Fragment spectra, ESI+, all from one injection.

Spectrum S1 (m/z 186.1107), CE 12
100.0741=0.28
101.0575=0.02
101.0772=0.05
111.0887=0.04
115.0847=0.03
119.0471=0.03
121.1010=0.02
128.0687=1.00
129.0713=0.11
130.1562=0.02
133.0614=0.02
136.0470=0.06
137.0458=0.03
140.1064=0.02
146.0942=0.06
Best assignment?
Tentative composition C9H16NO3+. (p = 0.68). Elutes at 228 s.
Annotated peaks: 128.0687: C6H10NO2+ (loss of C3H6O); 100.0741: C5H10NO+ (loss of C4H6O2)
Ranked candidates for C9H15NO3 [M+H]+: CC(=O)CC(C)NC1CCOC1=O (in silico) (13%); CC(=O)CCN1CCCC1C(=O)O (in silico) (4%); none of these (83%)

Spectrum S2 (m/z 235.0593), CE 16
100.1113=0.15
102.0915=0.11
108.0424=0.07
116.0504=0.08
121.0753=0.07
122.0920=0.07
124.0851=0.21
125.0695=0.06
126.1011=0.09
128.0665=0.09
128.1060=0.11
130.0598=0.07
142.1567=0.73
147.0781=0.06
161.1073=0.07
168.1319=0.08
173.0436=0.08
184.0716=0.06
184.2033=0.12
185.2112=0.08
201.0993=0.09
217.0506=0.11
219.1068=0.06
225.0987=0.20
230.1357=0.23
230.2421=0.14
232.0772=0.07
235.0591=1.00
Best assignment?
By mass alone: 126.1011 C6H12N3+, 124.0851 C6H10N3+. Elutes at 230 s.

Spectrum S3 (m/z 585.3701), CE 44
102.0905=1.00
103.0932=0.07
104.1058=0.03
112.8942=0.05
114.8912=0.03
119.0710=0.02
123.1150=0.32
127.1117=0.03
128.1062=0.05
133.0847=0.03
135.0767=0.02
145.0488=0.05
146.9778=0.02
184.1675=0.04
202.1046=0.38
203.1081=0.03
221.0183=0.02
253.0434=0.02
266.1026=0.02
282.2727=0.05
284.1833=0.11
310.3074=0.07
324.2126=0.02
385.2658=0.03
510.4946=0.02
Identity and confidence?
By mass alone: 128.1062 C7H14NO+, 123.1150 C9H15+. Ranked ion formulas (unconfirmed): C30H53N2O9+ (score 0.18, explains 75%). Elutes at 251 s.

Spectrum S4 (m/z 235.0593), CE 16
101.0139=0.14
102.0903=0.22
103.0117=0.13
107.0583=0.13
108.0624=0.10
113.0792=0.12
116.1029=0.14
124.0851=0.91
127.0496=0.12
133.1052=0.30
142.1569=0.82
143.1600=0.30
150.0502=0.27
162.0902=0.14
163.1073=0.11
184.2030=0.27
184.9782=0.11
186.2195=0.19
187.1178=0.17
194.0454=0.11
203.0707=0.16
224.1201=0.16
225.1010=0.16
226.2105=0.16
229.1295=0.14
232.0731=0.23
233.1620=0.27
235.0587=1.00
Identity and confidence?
By mass alone: 124.0851 C6H10N3+. Elutes at 241 s.

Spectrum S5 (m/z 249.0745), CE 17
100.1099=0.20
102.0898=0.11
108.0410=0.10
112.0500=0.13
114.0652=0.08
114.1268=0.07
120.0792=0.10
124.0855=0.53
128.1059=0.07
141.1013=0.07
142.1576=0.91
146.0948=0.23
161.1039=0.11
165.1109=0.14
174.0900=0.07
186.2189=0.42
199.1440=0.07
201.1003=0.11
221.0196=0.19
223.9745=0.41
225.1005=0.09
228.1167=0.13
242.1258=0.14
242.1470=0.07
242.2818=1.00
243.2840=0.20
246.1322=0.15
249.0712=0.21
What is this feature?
By mass alone: 141.1013 C7H13N2O+, 124.0855 C6H10N3+. Elutes at 239 s.

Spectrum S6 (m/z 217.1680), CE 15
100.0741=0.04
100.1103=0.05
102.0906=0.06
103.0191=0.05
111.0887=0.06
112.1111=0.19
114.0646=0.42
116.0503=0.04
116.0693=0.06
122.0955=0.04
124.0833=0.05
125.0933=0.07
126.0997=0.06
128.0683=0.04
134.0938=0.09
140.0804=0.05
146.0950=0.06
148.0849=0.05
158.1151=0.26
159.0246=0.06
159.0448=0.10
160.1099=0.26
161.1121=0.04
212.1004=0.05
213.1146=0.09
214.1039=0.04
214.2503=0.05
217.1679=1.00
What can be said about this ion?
By mass alone: 160.1099 C11H14N+, 146.0950 C10H12N+, 122.0955 C8H12N+, 112.1111 C7H14N+. Elutes at 236 s.

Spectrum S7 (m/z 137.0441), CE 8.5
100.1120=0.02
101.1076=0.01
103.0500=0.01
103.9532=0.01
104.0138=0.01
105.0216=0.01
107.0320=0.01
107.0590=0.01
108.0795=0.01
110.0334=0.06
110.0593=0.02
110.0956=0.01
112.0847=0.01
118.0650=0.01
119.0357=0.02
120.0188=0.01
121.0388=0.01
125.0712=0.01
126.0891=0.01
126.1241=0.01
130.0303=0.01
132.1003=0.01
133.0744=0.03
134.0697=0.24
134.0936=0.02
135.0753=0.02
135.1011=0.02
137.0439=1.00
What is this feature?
Tentative composition C5H5N4O+. The call may need more than this one scan. Elutes at 245 s.

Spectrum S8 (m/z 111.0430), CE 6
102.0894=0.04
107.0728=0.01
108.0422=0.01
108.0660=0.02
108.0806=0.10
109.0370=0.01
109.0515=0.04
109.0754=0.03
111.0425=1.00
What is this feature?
Tentative composition C6H7O2+. May be an in-source fragment. Elutes at 231 s.

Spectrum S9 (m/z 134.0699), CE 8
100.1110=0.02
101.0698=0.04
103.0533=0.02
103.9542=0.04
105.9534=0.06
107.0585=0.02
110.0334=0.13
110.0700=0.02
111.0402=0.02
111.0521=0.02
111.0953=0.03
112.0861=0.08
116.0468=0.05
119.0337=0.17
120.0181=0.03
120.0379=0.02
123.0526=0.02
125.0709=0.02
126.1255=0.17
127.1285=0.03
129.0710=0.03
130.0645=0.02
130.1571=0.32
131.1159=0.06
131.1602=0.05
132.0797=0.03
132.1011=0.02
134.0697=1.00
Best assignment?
By mass alone: 107.0585 C6H7N2+, 103.0533 C8H7+. Elutes at 248 s.

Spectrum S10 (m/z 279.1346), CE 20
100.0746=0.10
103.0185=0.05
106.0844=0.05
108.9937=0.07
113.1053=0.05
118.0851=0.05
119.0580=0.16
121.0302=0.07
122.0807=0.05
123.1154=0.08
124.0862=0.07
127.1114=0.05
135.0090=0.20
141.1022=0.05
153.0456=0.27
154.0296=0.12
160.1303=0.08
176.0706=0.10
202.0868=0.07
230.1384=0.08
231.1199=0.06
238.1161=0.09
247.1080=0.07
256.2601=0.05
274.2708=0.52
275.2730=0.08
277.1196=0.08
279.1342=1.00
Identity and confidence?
Losses from the precursor: CH4O to 247.1080. By mass alone: 127.1114 C8H15O+, 123.1154 C9H15+, 118.0851 C5H12NO2+. Elutes at 247 s.

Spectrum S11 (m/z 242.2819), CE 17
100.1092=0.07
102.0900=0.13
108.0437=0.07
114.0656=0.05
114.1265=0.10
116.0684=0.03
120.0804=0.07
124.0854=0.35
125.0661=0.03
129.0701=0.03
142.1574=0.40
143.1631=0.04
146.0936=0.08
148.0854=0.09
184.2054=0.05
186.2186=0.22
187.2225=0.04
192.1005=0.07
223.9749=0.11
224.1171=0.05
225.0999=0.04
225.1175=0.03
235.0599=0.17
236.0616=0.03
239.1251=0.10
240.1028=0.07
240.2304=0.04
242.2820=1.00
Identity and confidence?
Tentative composition C16H36N+. Elutes at 230 s.

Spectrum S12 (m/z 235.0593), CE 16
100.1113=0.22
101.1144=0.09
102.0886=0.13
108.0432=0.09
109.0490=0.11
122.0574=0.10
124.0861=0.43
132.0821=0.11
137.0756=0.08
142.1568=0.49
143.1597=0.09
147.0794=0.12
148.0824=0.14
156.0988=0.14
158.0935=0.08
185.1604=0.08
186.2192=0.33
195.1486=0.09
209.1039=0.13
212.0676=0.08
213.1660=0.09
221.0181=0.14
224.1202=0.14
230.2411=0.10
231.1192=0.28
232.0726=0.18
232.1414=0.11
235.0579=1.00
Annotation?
Unknown. Elutes at 251 s.

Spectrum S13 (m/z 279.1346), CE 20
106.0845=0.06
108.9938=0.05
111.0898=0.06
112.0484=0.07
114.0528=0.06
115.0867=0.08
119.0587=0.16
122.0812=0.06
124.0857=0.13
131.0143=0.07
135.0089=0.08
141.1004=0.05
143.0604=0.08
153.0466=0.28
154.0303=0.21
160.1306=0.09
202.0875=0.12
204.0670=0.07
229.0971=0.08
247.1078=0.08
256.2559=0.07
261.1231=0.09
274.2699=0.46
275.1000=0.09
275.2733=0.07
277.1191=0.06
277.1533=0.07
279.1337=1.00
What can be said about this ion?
Losses from the precursor: H2O to 261.1231, CH4O to 247.1078. By mass alone: 124.0857 C6H10N3+, 119.0587 C7H7N2+, 106.0845 C4H12NO2+. Elutes at 235 s.

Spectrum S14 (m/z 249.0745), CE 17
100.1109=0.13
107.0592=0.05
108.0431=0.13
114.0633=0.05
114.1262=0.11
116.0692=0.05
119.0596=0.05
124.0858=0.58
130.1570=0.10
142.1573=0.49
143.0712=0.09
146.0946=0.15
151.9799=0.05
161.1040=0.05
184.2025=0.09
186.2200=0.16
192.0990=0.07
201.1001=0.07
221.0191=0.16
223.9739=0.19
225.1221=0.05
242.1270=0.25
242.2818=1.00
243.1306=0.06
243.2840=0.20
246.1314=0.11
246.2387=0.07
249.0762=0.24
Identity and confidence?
By mass alone: 124.0858 C6H10N3+, 100.1109 C6H14N+. Elutes at 227 s.

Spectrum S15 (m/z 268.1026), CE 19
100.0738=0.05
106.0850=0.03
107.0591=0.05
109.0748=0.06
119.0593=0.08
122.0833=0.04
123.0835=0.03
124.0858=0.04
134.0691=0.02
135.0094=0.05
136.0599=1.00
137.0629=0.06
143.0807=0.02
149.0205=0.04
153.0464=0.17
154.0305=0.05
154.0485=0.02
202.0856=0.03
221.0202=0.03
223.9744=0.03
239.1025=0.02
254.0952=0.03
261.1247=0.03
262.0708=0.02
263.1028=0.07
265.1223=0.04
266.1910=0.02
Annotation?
Tentative composition C10H14N5O4+. Class: Purine nucleosides. (p = 0.78). Elutes at 231 s.
Annotated peaks: 119.0593: C7H7N2+; 109.0748: C6H9N2+; 107.0591: C6H7N2+
Ranked candidates for C10H13N5O4 [M+H]+: Adenosine, Nc1ncnc2c1ncn2C1OC(CO)C(O)C1O (21%); none of these (79%)

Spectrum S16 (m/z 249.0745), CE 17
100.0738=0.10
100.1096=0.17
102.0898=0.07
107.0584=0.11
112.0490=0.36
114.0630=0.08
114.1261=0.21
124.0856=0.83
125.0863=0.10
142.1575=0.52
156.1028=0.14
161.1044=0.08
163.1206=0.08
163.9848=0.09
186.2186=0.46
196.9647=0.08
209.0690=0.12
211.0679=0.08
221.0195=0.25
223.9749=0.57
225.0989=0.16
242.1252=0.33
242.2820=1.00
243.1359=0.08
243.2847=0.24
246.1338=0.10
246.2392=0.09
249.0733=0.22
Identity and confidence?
By mass alone: 124.0856 C6H10N3+, 112.0490 C4H6N3O+. Elutes at 252 s.

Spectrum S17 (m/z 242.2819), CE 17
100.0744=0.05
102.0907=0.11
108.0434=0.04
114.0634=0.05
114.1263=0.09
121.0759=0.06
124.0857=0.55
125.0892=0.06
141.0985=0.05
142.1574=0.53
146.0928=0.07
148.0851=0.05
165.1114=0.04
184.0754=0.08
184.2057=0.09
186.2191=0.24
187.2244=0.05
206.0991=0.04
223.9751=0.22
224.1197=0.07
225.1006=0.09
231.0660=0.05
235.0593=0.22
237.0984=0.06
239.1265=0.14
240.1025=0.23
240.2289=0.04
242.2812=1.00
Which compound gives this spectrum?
Tentative composition C16H36N+. Elutes at 242 s.

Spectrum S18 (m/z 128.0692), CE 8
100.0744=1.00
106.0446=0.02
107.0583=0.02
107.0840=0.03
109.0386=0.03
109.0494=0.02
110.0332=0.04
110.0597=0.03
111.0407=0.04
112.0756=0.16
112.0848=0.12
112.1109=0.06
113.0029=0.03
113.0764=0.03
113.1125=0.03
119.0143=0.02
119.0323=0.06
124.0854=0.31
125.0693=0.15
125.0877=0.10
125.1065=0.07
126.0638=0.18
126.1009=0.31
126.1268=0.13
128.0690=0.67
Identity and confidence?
Tentative composition C6H10NO2+. The call may need more than this one scan. Elutes at 228 s.

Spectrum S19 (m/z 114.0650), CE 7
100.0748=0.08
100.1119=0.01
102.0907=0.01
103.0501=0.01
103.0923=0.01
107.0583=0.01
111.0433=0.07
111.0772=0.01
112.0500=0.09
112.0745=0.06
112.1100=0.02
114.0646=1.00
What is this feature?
No annotation. Elutes at 241 s.

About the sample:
Species: Homo sapiens
MS platform: Agilent 6550 QTOF
Clinical group: unexplained infertility
Method: HILIC positive mode
Material: follicular fluid
Sample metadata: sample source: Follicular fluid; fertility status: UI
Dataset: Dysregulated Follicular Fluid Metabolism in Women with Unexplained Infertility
